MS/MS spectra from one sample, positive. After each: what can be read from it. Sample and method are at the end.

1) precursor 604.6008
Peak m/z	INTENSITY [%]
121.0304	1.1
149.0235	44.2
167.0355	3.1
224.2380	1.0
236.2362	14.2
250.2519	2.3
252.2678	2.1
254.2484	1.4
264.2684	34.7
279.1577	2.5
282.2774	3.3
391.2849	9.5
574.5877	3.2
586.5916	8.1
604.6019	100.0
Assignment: Ion formula probably C40H78NO2+. Confidence 0.75. tR 8.5 min.
Annotated peaks: m/z 236.2362 C16H30N+ | m/z 250.2519 C17H32N+ | m/z 252.2678 C17H34N+ | m/z 264.2684 C18H34N+ | m/z 282.2774 C18H36NO+ | m/z 586.5916 C40H76NO+ (H2O lost) | m/z 604.6019 precursor

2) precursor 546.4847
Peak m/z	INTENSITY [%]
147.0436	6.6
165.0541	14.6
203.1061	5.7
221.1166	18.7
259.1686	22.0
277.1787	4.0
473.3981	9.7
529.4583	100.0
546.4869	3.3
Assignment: [M+NH4]+ of C35H60O3; a weak lead is CCCCCCCCCCCCCCCCCCOC(=O)C=Cc1cc(C(C)(C)C)c(O)c(C(C)(C)C)c1 or something close to it. Confidence 0.67. tR 8.4 min.
Annotated peaks: m/z 147.0436 C9H7O2+ | m/z 165.0541 C9H9O3+ | m/z 203.1061 C13H15O2+ | m/z 221.1166 C13H17O3+ | m/z 259.1686 C17H23O2+ | m/z 277.1787 C17H25O3+ | m/z 473.3981 C31H53O3+ (C4H11N lost) | m/z 529.4583 C35H61O3+ (NH3 lost) | m/z 546.4869 precursor
Candidates for C35H60O3 [M+NH4]+, with the chance of each: CCCCCCCCCCCCCCCCCCOC(=O)C=Cc1cc(C(C)(C)C)c(O)c(C(C)(C)C)c1 0.67 | other 0.33

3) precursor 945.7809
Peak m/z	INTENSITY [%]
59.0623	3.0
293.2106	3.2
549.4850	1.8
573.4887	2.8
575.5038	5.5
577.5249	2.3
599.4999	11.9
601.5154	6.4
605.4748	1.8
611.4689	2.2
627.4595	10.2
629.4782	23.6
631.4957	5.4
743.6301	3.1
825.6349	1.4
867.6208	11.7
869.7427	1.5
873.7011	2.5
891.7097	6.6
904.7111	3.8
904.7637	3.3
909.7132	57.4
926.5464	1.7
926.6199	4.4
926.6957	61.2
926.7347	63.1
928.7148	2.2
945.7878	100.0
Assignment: Ion formula probably C57H105N2O8+. This ion alone may not settle the call. Some main peaks are unassigned, so the spectrum may be mixed. tR 8.6 min.

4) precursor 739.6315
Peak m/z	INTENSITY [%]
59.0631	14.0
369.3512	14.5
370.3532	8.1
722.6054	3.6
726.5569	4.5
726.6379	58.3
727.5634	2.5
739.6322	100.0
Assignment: Ion formula probably C47H83N2O4+. This ion alone may not settle the call. tR 8.6 min.

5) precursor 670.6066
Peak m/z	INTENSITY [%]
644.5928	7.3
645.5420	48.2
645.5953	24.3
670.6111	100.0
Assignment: Ion formula probably C42H81NNaO3+. A better scan would help confirm this. tR 8.6 min.

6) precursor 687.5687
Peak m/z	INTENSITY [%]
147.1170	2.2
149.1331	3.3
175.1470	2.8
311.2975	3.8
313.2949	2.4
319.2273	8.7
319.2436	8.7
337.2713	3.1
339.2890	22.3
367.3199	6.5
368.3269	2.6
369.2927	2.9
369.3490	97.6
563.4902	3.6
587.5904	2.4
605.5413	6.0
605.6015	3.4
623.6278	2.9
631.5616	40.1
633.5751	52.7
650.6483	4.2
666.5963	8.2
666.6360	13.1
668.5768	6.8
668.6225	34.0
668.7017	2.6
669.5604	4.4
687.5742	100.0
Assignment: Ion formula probably C47H75O3+. A better scan would help confirm this. tR 8.6 min.

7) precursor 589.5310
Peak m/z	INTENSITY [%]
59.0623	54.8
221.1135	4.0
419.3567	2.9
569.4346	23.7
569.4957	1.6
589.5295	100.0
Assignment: Ion formula probably C37H69N2O3+. This ion alone may not settle the call. tR 8.3 min.

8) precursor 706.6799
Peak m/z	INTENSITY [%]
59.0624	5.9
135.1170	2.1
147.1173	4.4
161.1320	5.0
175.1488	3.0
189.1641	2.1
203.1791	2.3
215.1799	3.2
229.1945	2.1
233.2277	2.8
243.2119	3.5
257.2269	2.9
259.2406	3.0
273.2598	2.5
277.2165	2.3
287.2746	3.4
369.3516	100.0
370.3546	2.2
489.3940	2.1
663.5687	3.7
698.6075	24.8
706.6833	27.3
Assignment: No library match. Tentative formulas, best first: C49H88NO+ (70% of fragment height). tR 8.6 min.

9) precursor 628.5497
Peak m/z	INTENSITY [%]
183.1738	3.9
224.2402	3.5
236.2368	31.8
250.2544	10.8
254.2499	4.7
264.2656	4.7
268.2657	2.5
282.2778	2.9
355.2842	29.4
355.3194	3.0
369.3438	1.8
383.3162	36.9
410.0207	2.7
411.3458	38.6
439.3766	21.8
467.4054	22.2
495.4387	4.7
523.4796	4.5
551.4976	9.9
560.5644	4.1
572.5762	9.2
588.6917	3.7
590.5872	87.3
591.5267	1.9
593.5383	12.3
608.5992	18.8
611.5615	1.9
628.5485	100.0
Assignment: Composition C37H74NO6+; not identified further. Likely class: Glycerolipids. Confidence 0.91. tR 8.3 min.
Annotated peaks: m/z 183.1738 C12H23O+ | m/z 236.2368 C16H30N+ | m/z 250.2544 C17H32N+ | m/z 254.2499 C16H32NO+ | m/z 355.2842 C21H39O4+ | m/z 383.3162 C23H43O4+ | m/z 411.3458 C25H47O4+ | m/z 439.3766 C27H51O4+ | m/z 495.4387 C31H59O4+ | m/z 628.5485 precursor

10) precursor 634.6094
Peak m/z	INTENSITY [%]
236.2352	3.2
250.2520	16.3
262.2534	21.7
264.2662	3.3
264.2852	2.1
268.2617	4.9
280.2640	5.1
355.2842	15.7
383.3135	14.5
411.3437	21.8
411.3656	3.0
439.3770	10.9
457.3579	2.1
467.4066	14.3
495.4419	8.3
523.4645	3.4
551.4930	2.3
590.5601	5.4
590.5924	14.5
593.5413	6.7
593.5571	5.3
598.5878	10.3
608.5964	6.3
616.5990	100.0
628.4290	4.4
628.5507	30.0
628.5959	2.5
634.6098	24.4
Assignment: Ion formula probably C41H80NO3+. Confidence 0.56. tR 8.3 min.
Annotated peaks: m/z 250.2520 C17H32N+ | m/z 262.2534 C18H32N+ | m/z 280.2640 C18H34NO+ | m/z 608.5964 C39H78NO3+ (C2H2 lost) | m/z 616.5990 C41H78NO2+ (H2O lost) | m/z 634.6098 precursor

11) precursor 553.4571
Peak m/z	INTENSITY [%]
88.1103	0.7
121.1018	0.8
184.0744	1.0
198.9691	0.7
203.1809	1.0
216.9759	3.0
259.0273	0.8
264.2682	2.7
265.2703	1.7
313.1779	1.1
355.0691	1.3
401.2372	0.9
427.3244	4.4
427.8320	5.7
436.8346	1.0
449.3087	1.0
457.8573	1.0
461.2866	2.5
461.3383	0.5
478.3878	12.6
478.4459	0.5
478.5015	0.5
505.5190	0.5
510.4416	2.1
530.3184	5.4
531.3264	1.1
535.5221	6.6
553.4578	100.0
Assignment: Ion formula probably C35H62NaO3+. This ion alone may not settle the call. tR 8.3 min.

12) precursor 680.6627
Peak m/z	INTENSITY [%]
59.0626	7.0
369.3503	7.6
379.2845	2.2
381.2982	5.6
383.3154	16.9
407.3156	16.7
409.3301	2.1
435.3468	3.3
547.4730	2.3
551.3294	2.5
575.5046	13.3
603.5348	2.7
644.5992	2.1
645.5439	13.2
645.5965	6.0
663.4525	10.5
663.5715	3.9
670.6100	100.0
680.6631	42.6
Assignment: Likely inorganic or metal-containing ion. A better scan would help confirm this. Confidence 0.73. tR 8.6 min.

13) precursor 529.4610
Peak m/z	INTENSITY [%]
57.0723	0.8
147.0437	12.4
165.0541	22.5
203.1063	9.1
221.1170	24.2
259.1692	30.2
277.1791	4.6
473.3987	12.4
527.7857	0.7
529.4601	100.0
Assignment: [M+H]+ of C35H60O3; a weak lead is CCCCCCCCCCCCCCCCCCOC(=O)C=Cc1cc(C(C)(C)C)c(O)c(C(C)(C)C)c1 or something close to it. Likely class: Fatty Acyls. Confidence 0.69. tR 8.5 min.
Annotated peaks: m/z 147.0437 C9H7O2+ | m/z 165.0541 C9H9O3+ | m/z 203.1063 C13H15O2+ | m/z 221.1170 C13H17O3+ | m/z 259.1692 C17H23O2+ | m/z 277.1791 C17H25O3+ | m/z 473.3987 C31H53O3+ (C4H8 lost) | m/z 529.4601 precursor
Candidates for C35H60O3 [M+H]+, with the chance of each: CCCCCCCCCCCCCCCCCCOC(=O)C=Cc1cc(C(C)(C)C)c(O)c(C(C)(C)C)c1 0.69 | other 0.31

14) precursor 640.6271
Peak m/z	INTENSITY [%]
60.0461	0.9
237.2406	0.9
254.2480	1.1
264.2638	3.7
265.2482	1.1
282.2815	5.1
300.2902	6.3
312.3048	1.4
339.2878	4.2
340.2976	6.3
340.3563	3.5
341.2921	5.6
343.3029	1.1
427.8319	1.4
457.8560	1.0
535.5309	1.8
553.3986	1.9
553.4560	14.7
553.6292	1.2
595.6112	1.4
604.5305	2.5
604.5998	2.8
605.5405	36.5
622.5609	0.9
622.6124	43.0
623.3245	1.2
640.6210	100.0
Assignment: Tentatively the lipid Cer 40:0;O3 (C40H81NO4, [M+H]+). Confidence 0.65. tR 8.3 min.
Annotated peaks: m/z 300.2902 C18H38NO2+ | m/z 339.2878 C21H39O3+ | m/z 340.3563 C22H46NO+ | m/z 604.5998 C40H78NO2+ (2 H2O lost) | m/z 622.6124 C40H80NO3+ (H2O lost) | m/z 640.6210 precursor

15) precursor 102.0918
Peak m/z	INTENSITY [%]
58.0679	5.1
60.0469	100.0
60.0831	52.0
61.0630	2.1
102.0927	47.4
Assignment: Ion formula probably C5H12NO+. tR 8.6 min.

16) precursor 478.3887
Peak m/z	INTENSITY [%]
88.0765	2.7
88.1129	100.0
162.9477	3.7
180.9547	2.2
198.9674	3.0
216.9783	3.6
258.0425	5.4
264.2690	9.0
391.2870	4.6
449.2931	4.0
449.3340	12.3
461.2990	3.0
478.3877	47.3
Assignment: Ion formula probably C29H52NO4+. Likely class: Steroids and steroid derivatives. Confidence 0.76. tR 8.3 min.
Annotated peaks: m/z 88.1129 C5H14N+ | m/z 264.2690 C18H34N+ | m/z 391.2870 C24H39O4+ (C5H13N lost) | m/z 478.3877 precursor

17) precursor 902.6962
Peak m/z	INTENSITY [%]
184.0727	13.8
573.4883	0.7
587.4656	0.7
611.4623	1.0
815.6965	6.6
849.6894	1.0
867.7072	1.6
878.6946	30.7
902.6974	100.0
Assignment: Ion formula probably C54H97NO7P+. tR 8.4 min.

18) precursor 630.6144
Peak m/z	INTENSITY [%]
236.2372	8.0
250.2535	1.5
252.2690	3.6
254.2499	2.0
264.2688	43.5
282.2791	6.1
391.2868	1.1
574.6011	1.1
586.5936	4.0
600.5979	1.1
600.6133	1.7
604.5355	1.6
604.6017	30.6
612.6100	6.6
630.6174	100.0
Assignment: Ion formula probably C42H80NO2+. Likely class: Sphingolipids. A better scan would help confirm this. Confidence 0.76. tR 8.5 min.
Annotated peaks: m/z 236.2372 C16H30N+ | m/z 252.2690 C17H34N+ | m/z 254.2499 C16H32NO+ | m/z 264.2688 C18H34N+ | m/z 282.2791 C18H36NO+ | m/z 586.5936 C40H76NO+ (C2H4O lost) | m/z 604.6017 C40H78NO2+ (C2H2 lost) | m/z 612.6100 C42H78NO+ (H2O lost) | m/z 630.6174 precursor

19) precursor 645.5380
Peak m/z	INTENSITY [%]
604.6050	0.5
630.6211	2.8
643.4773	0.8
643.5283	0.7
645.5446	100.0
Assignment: Composition C39H74NaO5+; not identified further. A better scan would help confirm this. tR 8.6 min.

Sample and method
Preparation in this study: Plasma from 10-month-old offspring analysed by untargeted QTOF LC-MS; pooled plasma, experiment pool and lipid standard runs included.
Sample metadata: run type: pooled QC
Dataset: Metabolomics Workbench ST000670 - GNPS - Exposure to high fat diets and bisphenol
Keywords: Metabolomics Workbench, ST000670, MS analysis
